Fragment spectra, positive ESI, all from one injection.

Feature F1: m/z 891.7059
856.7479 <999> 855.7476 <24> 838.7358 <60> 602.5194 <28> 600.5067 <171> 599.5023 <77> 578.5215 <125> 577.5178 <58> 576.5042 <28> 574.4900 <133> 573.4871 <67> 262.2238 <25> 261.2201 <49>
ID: Ion formula probably C55H96NaO7+. This ion alone may not settle the call. RT = 9.3 min

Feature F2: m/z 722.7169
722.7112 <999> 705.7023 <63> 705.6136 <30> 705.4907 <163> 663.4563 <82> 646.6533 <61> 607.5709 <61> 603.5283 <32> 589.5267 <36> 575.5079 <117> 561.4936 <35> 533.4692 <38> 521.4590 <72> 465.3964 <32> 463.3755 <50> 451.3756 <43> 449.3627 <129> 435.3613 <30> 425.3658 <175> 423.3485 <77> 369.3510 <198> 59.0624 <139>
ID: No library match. Formula: undetermined. RT = 9.1 min

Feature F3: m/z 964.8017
947.7797 <314> 946.7757 <36> 929.7615 <999>[C61H101O6+] 911.7418 <36> 819.6273 <38> 686.5553 <495> 686.4413 <184> 685.5494 <200> 685.4417 <93> 669.5004 <38> 649.5333 <38> 647.4911 <85> 645.4883 <228> 627.5518 <32> 627.5262 <62> 625.5182 <57>[C41H69O4+] 619.4710 <105>[C41H63O4+] 603.5345 <686>[C39H71O4+] 601.5146 <71> 339.2944 <37> 309.2223 <62>[C22H29O+] 291.2200 <47>
ID: Ion formula probably C61H106NO7+. RT = 9.5 min

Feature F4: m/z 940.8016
940.7992 <879>[C59H106NO7+ (precursor)] 923.7499 <31> 905.7619 <999>[C59H101O6+] 887.7493 <20> 625.5226 <34> 623.4992 <176>[C41H67O4+] 621.4797 <37> 605.5535 <31> 603.5344 <433>[C39H71O4+] 577.5176 <107>[C37H69O4+] 339.2873 <20> 285.2204 <55>[C20H29O+]
ID: Ion formula probably C59H106NO7+. RT = 9.5 min

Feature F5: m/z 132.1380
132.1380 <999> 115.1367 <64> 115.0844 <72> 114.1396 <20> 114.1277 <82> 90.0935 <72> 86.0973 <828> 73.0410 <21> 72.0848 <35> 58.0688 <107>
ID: Ion formula probably C7H18NO+. This spectrum alone may not be enough to confirm it. RT = 8.4 min

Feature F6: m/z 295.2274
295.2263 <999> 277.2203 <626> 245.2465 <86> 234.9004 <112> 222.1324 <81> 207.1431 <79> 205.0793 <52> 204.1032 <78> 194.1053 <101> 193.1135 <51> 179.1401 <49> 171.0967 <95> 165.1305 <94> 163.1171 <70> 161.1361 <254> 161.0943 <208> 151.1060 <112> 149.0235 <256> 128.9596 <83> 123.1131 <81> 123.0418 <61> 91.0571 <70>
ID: Ion formula probably C18H31O3+. RT = 8.5 min

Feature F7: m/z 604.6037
604.6038 <999>[C40H78NO2+ (precursor)] 602.6633 <16> 586.5911 <86>[C40H76NO+] 574.5920 <25>[C39H76NO+] 282.2791 <21>[C18H36NO+] 268.2664 <9> 264.2693 <148>[C18H34N+] 254.2463 <26>[C16H32NO+] 252.2715 <16> 250.2526 <21>[C17H32N+] 236.2352 <195> 224.2348 <11>
ID: The ion is C40H78NO2+. Likely class: Sphingolipids. (p = 0.99). RT = 8.5 min

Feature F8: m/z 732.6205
732.6158 <999>[C45H82NO6+ (precursor)] 715.5781 <130> 715.4899 <12> 697.5699 <30> 599.5001 <91>[C39H67O4+] 573.4939 <76> 547.3597 <14> 545.4634 <25> 525.4688 <17>[C36H61O2+] 515.4212 <14> 487.3751 <13>[C31H51O4+] 465.4054 <9> 461.3567 <47> 437.3630 <92>[C27H49O4+] 435.3485 <90>[C27H47O4+] 433.3297 <56>[C27H45O4+] 411.3366 <31> 359.2963 <8> 339.2896 <10>[C21H39O3+] 337.2632 <14> 333.3125 <10> 184.0731 <32>[C9H12O4+•]
ID: The ion is C45H82NO6+. Likely class: Glycerolipids. (p = 0.96). RT = 8.7 min

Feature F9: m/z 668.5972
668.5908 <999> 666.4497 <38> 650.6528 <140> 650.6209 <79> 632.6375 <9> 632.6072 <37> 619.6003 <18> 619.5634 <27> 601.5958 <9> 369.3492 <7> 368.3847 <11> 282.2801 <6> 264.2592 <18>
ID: The ion is C42H79NNaO3+. This ion alone may not settle the call. RT = 8.2 min

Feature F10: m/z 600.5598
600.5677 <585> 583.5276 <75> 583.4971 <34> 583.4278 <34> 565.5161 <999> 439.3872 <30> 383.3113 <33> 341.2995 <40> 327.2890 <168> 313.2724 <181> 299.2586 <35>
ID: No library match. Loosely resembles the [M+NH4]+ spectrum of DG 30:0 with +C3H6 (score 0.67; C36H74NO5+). Formula candidates: C36H74NO5+ (score 0.54, explains 62%). Top candidate: [M+NH4]+ of C36H70O5. Under C36H74NO5+: peaks explained: 583.5276 C36H71O5+, 565.5161 C36H69O4+, 327.2890 C20H39O3+, 313.2724 C19H37O3+. RT = 8.1 min

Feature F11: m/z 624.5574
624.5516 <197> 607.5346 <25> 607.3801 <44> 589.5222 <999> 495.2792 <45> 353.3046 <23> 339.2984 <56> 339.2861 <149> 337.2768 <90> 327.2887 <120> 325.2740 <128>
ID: The ion is C38H74NO5+. A better scan would help confirm this. RT = 7.8 min

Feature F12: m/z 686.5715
686.5732 <999>[C43H76NO5+ (precursor)] 669.5451 <598>[C43H73O5+] 651.5335 <689>[C43H71O4+] 391.2854 <444>[C24H39O4+] 387.2892 <109>[C25H39O3+] 339.2922 <227>[C24H37N+•] 313.2535 <68>[C22H33O+] 279.1585 <143>[C16H23O4+] 205.0852 <41>[C12H13O3+] 167.0321 <44> 149.0233 <142>[C8H5O3+]
ID: Ion formula probably C43H76NO5+. Likely class: Glycerolipids. (p = 0.83). RT = 7.7 min

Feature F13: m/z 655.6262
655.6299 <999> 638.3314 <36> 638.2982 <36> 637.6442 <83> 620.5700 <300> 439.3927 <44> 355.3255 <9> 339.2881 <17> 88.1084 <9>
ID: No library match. Formula candidates: C41H83O5+ (score 0.35, explains 39%). RT = 8.6 min

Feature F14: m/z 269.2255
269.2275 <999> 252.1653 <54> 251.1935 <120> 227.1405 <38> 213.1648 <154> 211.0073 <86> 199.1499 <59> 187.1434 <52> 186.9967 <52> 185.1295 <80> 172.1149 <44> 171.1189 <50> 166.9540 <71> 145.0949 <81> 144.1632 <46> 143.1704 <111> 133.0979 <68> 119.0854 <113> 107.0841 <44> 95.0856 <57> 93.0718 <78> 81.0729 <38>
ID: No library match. Formula: undetermined. Low-mass fragments fit 119.0854 C9H11+, 95.0856 C7H11+. RT = 9.1 min

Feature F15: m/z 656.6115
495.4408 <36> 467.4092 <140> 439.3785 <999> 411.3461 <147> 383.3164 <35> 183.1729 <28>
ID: Ion formula probably C40H80NO5+. RT = 8.7 min

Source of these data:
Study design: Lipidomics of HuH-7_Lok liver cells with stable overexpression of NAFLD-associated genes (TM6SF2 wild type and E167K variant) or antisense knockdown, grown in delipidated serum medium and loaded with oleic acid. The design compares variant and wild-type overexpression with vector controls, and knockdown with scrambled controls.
Run type: pooled QC
Method: positive mode QTOF
Dataset: Metabolomics Workbench ST000680 - GNPS - Functional genomics study on Non Alcoholic fatty liver disease (NAFLD) - part III
